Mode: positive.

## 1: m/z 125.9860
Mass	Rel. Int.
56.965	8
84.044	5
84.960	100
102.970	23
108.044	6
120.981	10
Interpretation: Likely calcium adduct ion: CaC3H4NO2+. tR 5.5 min.

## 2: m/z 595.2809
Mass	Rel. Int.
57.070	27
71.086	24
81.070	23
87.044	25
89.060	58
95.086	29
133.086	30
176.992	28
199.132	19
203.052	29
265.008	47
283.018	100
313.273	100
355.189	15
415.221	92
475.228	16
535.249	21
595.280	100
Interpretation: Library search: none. No confident formula. By mass alone: 95.086 C7H11+, 89.060 C4H9O2+, 87.044 C4H7O2+, 81.070 C6H9+, 71.086 C5H11+, 57.070 C4H9+. Commonly read as 89.060 (polyethylene glycol unit), though other structures fit. tR 5.6 min.

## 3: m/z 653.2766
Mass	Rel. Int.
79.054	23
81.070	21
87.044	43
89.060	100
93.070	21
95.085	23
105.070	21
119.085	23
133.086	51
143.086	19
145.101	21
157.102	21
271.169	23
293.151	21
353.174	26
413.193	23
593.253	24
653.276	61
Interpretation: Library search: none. Candidate ion formulas, none certain: C27H45N2O16+, score 0.40. By mass alone: 157.102 C12H13+, 145.101 C11H13+, 143.086 C11H11+, 119.085 C9H11+, 105.070 C8H9+, 95.085 C7H11+, 93.070 C7H9+, 89.060 C4H9O2+, 87.044 C4H7O2+, 81.070 C6H9+, 79.054 C6H7+. Commonly read as 89.060 (polyethylene glycol unit), though other structures fit. tR 5.6 min.

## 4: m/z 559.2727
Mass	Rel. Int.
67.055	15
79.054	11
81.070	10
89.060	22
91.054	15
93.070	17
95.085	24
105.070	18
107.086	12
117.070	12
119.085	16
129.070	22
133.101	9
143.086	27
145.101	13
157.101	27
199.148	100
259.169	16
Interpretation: Ion formula probably C27H43O12+. tR 5.6 min.
Assigned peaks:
259.169 C17H23O2+
199.148 C15H19+
157.101 C12H13+
145.101 C11H13+
143.086 C11H11+
129.070 C10H9+
119.085 C9H11+
117.070 C9H9+
107.086 C8H11+
105.070 C8H9+
95.085 C7H11+
93.070 C7H9+
91.054 C7H7+
89.060 C4H9O2+
81.070 C6H9+
79.054 C6H7+
67.055 C5H7+

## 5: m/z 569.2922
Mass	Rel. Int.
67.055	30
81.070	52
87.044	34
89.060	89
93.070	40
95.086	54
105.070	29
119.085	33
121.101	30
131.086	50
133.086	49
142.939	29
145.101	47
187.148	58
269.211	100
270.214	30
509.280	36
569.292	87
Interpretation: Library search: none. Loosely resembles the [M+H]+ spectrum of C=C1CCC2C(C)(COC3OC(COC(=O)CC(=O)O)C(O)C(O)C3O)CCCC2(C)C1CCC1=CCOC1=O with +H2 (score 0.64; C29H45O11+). No confident formula. By mass alone: 145.101 C11H13+, 131.086 C10H11+, 121.101 C9H13+, 119.085 C9H11+, 105.070 C8H9+, 95.086 C7H11+, 93.070 C7H9+, 89.060 C4H9O2+, 87.044 C4H7O2+, 81.070 C6H9+, 67.055 C5H7+. Commonly read as 89.060 (polyethylene glycol unit), though other structures fit. tR 5.6 min.

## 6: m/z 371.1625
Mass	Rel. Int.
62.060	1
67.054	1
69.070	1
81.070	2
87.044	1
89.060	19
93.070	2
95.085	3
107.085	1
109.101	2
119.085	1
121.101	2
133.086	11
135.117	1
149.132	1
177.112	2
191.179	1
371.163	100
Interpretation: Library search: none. Candidate ion formulas, none certain: C17H27N2O5S+, score 0.50. Under C17H27N2O5S+: assigned ions: 191.179 C14H23+, 149.132 C11H17+, 135.117 C10H15+, 121.101 C9H13+, 119.085 C9H11+, 109.101 C8H13+, 107.085 C8H11+, 95.085 C7H11+, 93.070 C7H9+, 87.044 C4H7O2+, 81.070 C6H9+, 69.070 C5H9+, 67.054 C5H7+, 62.060 C2H8NO+. tR 5.6 min.

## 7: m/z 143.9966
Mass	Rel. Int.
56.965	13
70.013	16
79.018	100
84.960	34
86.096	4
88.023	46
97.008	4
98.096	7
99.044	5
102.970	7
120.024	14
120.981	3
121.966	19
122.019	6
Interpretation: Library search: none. No confident formula. By mass alone: 79.018 C5H3O+. tR 5.6 min.

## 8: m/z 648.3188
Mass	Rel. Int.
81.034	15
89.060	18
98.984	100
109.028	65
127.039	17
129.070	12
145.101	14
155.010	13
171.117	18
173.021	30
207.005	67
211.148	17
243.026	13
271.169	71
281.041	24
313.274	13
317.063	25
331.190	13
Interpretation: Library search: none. No confident formula. By mass alone: 171.117 C13H15+, 145.101 C11H13+, 129.070 C10H9+, 127.039 C6H7O3+, 109.028 C6H5O2+, 89.060 C4H9O2+, 81.034 C5H5O+. Commonly read as 89.060 (polyethylene glycol unit), though other structures fit. tR 5.6 min.

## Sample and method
Species: Homo sapiens
Acquired on: Q Exactive
Study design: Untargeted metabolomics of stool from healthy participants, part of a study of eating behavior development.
Clinical group: healthy
Method: C18 RP-UHPLC, Q Exactive, positive mode
Extract: ethanol-water (9:1)
Material: stool
Study: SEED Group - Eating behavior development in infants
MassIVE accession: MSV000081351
